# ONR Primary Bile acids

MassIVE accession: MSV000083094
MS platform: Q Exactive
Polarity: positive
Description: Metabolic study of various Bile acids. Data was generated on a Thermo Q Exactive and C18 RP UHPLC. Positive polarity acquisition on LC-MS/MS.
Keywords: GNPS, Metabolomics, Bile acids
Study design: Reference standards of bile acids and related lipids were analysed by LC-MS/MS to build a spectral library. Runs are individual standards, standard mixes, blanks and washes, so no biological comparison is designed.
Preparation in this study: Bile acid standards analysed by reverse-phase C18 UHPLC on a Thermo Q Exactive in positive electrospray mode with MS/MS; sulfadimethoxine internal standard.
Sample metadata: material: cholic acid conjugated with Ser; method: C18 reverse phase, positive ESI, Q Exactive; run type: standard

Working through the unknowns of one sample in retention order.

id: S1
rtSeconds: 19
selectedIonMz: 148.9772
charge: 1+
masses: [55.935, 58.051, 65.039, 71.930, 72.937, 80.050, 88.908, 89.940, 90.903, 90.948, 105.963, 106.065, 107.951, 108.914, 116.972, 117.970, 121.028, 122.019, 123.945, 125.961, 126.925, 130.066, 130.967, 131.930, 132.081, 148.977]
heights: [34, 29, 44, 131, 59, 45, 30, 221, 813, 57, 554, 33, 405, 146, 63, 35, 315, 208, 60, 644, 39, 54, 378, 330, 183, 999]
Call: Likely inorganic or metal-containing ion. Confidence 0.80.

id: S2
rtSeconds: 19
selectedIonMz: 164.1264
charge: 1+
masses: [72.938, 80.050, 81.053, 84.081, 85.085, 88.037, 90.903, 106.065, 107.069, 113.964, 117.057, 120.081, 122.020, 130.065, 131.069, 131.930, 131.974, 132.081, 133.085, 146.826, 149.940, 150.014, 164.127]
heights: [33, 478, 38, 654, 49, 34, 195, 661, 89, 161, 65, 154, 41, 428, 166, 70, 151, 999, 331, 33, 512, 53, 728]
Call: No confident match or formula.

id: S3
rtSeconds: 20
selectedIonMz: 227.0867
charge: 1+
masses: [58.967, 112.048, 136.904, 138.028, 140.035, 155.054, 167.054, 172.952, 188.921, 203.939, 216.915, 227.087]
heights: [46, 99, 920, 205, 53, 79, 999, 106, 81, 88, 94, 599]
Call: Tentatively Dimethylene triurea, NC(=O)NCNC(=O)NCNC(N)=O (C5H12N6O3, [M+Na]+). Confidence 0.62.
Possible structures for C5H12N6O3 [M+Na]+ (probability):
Dimethylene triurea, NC(=O)NCNC(=O)NCNC(N)=O (62%)
not listed (38%)
Peak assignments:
227.087 precursor
167.054 C4H8N4NaO2+ (loss of CH4N2O)
138.028 C3H5N3NaO2+ (loss of C2H7N3O)

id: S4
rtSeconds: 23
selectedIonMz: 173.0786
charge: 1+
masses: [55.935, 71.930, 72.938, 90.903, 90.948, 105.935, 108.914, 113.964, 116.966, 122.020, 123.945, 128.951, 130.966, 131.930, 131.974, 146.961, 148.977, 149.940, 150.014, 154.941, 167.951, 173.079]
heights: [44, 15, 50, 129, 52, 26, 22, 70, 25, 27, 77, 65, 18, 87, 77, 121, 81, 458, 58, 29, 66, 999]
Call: Likely inorganic or metal-containing ion. Confidence 0.80.

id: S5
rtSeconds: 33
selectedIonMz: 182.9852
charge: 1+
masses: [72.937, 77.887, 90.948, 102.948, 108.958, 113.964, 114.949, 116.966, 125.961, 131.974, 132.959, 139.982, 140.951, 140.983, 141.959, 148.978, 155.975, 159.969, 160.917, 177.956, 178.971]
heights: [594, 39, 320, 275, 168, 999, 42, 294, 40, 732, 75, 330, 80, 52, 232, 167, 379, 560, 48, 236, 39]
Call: Likely inorganic or metal-containing ion. Confidence 0.80.

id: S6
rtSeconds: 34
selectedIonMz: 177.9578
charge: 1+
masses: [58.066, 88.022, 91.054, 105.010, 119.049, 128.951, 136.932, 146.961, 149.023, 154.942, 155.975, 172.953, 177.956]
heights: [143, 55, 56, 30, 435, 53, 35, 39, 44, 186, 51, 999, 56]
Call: Likely inorganic or metal-containing ion. Confidence 0.80.

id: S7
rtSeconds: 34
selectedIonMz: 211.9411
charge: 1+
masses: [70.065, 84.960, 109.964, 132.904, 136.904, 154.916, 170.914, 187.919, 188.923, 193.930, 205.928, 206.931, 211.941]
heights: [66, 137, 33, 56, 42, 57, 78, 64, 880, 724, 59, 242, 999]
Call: Likely inorganic or metal-containing ion. Confidence 0.80.

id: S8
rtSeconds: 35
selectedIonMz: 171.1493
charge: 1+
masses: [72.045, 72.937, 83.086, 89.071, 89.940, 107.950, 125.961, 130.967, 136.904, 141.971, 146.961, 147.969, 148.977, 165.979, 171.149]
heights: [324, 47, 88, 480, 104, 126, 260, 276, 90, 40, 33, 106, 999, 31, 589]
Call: Best ion formula, uncertain: C9H19N2O+. Much of the strong signal is not assigned to this ion.

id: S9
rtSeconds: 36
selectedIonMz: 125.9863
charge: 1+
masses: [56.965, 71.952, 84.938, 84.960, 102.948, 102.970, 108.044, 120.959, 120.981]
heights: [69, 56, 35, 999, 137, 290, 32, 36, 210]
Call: Likely inorganic or metal-containing ion. Confidence 0.80.

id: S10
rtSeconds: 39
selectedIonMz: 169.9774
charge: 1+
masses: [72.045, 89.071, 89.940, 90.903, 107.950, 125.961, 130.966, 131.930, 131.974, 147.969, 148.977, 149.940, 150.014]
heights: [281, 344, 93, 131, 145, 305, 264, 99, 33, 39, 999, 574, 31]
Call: Likely inorganic or metal-containing ion. Confidence 0.80.

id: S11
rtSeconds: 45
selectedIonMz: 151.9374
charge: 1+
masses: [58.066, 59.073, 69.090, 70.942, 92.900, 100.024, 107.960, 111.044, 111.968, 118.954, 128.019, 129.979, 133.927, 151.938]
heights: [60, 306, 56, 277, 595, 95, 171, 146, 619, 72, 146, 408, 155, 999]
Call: Likely inorganic or metal-containing ion. Confidence 0.80.

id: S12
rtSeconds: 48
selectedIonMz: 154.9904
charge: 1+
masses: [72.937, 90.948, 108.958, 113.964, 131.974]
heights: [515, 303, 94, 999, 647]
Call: Likely inorganic or metal-containing ion. Confidence 0.80.

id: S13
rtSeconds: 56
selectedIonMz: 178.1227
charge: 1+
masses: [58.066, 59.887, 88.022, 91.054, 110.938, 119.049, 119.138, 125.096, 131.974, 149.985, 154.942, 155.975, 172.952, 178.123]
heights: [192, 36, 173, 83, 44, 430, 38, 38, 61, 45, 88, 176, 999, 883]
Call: Best ion formula, uncertain: C11H16NO+.

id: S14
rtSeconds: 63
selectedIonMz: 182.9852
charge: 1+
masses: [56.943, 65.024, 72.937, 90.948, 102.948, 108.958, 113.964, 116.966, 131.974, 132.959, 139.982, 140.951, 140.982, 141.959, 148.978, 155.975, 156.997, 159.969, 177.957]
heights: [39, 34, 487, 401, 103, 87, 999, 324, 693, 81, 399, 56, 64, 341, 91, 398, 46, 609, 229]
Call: Likely inorganic or metal-containing ion. Confidence 0.80.

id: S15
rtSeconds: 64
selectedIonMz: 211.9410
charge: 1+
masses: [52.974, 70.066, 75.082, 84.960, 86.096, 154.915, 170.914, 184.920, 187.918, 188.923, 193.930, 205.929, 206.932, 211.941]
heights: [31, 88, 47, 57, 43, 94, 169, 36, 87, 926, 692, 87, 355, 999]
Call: Likely inorganic or metal-containing ion. Confidence 0.80.

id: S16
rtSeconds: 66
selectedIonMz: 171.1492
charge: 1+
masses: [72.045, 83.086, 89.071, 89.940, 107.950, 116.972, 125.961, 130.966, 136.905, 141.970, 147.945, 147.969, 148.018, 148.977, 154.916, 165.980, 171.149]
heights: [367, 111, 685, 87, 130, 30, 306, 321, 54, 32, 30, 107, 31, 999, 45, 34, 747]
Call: Best ion formula, uncertain: C9H19N2O+.

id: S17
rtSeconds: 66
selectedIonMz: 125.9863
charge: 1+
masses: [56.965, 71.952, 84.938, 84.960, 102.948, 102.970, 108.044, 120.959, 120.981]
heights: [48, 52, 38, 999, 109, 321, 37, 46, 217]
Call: Likely inorganic or metal-containing ion. Confidence 0.80.

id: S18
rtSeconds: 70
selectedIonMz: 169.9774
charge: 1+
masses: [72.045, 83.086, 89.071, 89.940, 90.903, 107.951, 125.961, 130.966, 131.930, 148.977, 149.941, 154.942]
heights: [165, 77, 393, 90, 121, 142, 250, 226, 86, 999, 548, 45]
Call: Likely inorganic or metal-containing ion. Confidence 0.80.

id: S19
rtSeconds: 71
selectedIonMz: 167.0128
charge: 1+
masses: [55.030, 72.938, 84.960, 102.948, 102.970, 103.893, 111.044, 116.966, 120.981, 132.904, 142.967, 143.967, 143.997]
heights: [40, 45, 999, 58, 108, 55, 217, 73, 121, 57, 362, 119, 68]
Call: Reads as calcium adduct ion (CaC5H7N2O2+). Confidence 0.71.
